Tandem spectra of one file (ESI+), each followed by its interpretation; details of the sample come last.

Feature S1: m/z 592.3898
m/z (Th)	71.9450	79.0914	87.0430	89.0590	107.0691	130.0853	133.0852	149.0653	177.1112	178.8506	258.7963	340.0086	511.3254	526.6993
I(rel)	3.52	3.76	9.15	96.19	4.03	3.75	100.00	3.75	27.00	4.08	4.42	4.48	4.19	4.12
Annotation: Ion C26H58NO13+, likely [M+NH4]+ of C26H54O13; structure open. Class: Organooxygen compounds. Elutes at 4.0 min.
Peak formulas, by exact mass: 87.0430 C4H7O2+; 89.0590 C4H9O2+; 107.0691 C4H11O3+; 133.0852 C6H13O3+; 177.1112 C8H17O4+
Chance of each structure for C26H54O13 [M+NH4]+: CCOCCOCCOCCOCCOCCOCCOCCOCCOCCOCCOCCOCCO (0.16); OCCOCCOCCOCCOCCOCCCCOCCOCCOCCOCCOCCOCCO (0.09); other (0.75)

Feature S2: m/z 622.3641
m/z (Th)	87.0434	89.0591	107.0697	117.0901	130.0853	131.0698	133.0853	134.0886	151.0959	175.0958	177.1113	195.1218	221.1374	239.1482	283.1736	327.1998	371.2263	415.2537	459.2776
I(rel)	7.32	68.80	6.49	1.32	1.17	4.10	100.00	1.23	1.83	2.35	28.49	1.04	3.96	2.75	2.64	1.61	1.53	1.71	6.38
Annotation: Ion C26H56NO15+, likely [M+NH4]+ of C26H52O15; structure open. Class: Organooxygen compounds. Elutes at 3.8 min.
Peak formulas, by exact mass: 87.0434 C4H7O2+; 89.0591 C4H9O2+; 107.0697 C4H11O3+; 131.0698 C6H11O3+; 133.0853 C6H13O3+; 177.1113 C8H17O4+; 459.2776 C20H43O11+
Chance of each structure for C26H52O15 [M+NH4]+: CC1OC(OCCOCCOCCOCCOCCOCCOCCOCCOCCOCCO)C(O)C(O)C1O (in silico) (0.10); OCCOCCOCCOCCOCCOCCOCCOCCOCCOCCOC1CC(O)C(O)C(CO)O1 (in silico) (0.03); other (0.87)

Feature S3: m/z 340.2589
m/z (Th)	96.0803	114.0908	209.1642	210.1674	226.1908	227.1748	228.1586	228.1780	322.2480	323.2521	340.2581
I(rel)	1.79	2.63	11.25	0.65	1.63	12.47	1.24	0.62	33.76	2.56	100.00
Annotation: Likely O=C1CCCCCNC(=O)CCCCCNC(=O)CCCCCN1 (C18H33N3O3, [M+H]+). Class: Lactams. Elutes at 3.9 min.
Peak formulas, by exact mass: 96.0803 C6H10N+; 114.0908 C6H12NO+; 209.1642 C12H21N2O+; 226.1908 C12H24N3O+; 227.1748 C12H23N2O2+; 322.2480 C18H32N3O2+ (H2O lost); 340.2581 C18H34N3O3+ (precursor)
Chance of each structure for C18H33N3O3 [M+H]+: O=C1CCCCCNC(=O)CCCCCNC(=O)CCCCCN1 (0.75); other (0.25)

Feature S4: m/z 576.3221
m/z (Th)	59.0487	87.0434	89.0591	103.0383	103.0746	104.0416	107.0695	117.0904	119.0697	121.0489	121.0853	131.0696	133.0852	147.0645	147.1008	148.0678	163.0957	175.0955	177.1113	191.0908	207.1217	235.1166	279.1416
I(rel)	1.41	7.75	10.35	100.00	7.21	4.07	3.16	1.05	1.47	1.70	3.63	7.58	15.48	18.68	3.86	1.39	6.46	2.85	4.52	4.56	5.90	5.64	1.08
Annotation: [M+NH4]+ of C24H46O14; a weak lead is COC(=O)CCOCCOCCOCCOCCOCCOCCOCCOCCOCCOCC(=O)O or something close to it. Elutes at 4.0 min.
Peak formulas, by exact mass: 87.0434 C4H7O2+; 89.0591 C4H9O2+; 103.0383 C4H7O3+; 103.0746 C5H11O2+; 131.0696 C6H11O3+; 133.0852 C6H13O3+; 147.0645 C6H11O4+; 163.0957 C7H15O4+; 177.1113 C8H17O4+; 191.0908 C8H15O5+; 207.1217 C9H19O5+; 235.1166 C10H19O6+
Chance of each structure for C24H46O14 [M+NH4]+: COC(=O)CCOCCOCCOCCOCCOCCOCCOCCOCCOCCOCC(=O)O (0.27); O=CCOCCOCCOCCOCCOCCOCCOCCOCCOCCOCCOCC(=O)O (0.14); CC(=O)OCCOCCOCCOCCOCCOCCOCCOCCOCCOCCOCC(=O)O (0.14); COC(=O)COCCOCCOCCOCCOCCOCCOCCOCCOCCOCC(=O)OC (0.04); other (0.41)

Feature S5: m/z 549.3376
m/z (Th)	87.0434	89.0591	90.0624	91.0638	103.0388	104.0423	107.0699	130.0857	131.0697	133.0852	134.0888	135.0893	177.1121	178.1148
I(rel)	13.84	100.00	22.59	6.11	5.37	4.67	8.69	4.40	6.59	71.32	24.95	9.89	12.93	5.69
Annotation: By mass alone: 133.0852 C6H13O3+, 131.0697 C6H11O3+, 107.0699 C4H11O3+, 103.0388 C4H7O3+, 89.0591 C4H9O2+, 87.0434 C4H7O2+. Possible markers: 133.0852 (polyethylene glycol unit), 89.0591 (polyethylene glycol unit). Elutes at 4.0 min.

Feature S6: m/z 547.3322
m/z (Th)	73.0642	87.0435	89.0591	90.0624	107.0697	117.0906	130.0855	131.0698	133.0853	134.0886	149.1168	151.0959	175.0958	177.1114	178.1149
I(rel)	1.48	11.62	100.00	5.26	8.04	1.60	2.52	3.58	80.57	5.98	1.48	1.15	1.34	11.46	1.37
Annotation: Likely dodecaethylene glycol, OCCOCCOCCOCCOCCOCCOCCOCCOCCOCCOCCOCCO (C24H50O13, [M+H]+). Class: Organooxygen compounds. Elutes at 4.0 min.
Peak formulas, by exact mass: 87.0435 C4H7O2+; 89.0591 C4H9O2+; 107.0697 C4H11O3+; 133.0853 C6H13O3+; 177.1114 C8H17O4+
Chance of each structure for C24H50O13 [M+H]+: dodecaethylene glycol, OCCOCCOCCOCCOCCOCCOCCOCCOCCOCCOCCOCCO (0.84); other (0.16)

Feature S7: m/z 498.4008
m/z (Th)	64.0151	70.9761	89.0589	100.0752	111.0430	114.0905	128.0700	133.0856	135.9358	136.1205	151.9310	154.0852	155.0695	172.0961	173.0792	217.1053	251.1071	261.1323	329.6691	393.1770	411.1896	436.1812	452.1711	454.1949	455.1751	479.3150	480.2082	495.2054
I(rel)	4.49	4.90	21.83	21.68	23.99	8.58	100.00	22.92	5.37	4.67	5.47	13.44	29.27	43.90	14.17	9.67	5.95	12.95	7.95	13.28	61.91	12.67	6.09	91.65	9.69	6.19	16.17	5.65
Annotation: By mass alone: 172.0961 C8H14NO3+, 155.0695 C8H11O3+, 154.0852 C8H12NO2+, 133.0856 C6H13O3+, 128.0700 C6H10NO2+, 114.0905 C6H12NO+, 100.0752 C5H10NO+, 89.0589 C4H9O2+. Possible markers: 133.0856 (polyethylene glycol unit), 89.0589 (polyethylene glycol unit). Elutes at 4.0 min.

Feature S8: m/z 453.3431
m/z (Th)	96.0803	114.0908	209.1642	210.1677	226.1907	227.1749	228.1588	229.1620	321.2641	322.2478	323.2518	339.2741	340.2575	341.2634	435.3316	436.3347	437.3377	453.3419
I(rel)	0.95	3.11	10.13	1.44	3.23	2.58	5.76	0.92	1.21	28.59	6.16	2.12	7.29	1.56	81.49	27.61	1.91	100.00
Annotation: [M+H]+ of C24H44N4O4; best candidate, uncertain: O=C1CCCCCNC(=O)CCCCCNC(=O)CCCCCNC(=O)CCCCCN1. Class: Lactams. Elutes at 3.9 min.
Peak formulas, by exact mass: 209.1642 C12H21N2O+; 228.1588 C12H22NO3+; 322.2478 C18H32N3O2+; 340.2575 C18H34N3O3+; 435.3316 C24H43N4O3+ (H2O lost); 453.3419 C24H45N4O4+ (precursor)
Chance of each structure for C24H44N4O4 [M+H]+: O=C1CCCCCNC(=O)CCCCCNC(=O)CCCCCNC(=O)CCCCCN1 (0.65); other (0.35)

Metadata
Source given for the study: environmental samples
Mass spectrometer: LTQ Orbitrap Elite
Study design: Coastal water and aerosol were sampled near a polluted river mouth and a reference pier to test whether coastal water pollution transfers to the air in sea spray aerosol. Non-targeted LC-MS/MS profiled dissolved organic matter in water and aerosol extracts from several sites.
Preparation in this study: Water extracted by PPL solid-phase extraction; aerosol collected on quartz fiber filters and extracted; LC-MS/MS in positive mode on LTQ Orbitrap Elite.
Extract: PPL solid-phase extraction
Setting: surf zone
Material: seawater or river water
Latitude and longitude as deposited: 32.63 N, 117.14 W
Method: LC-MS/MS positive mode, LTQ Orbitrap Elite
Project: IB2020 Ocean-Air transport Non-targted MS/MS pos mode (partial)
